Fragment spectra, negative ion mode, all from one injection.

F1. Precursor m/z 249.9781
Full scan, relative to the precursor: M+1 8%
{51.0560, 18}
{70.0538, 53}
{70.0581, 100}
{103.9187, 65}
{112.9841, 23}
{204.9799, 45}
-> Likely inorganic or metal-containing ion. A better scan would help confirm this. (p = 0.78). tR 1574 s. CE 21.5.

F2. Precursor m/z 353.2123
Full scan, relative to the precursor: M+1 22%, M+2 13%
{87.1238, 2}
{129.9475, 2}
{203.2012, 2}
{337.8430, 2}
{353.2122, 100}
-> Ion formula probably C23H29O3-. A better scan would help confirm this. tR 1574 s. CE 21.5.

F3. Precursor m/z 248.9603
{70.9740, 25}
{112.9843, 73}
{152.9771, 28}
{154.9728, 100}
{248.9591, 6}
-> Likely inorganic or metal-containing ion. (p = 0.80). tR 1574 s. CE 21.5.

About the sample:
Organism: Solanum lycopersicum
Instrument: Thermo Q Exactive Plus Orbitrap
Extract: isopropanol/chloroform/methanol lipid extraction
Strain: Moneymaker
Method: C30 reversed phase, negative mode
Treatment: control (no waterlogging)
Material: roots
Sample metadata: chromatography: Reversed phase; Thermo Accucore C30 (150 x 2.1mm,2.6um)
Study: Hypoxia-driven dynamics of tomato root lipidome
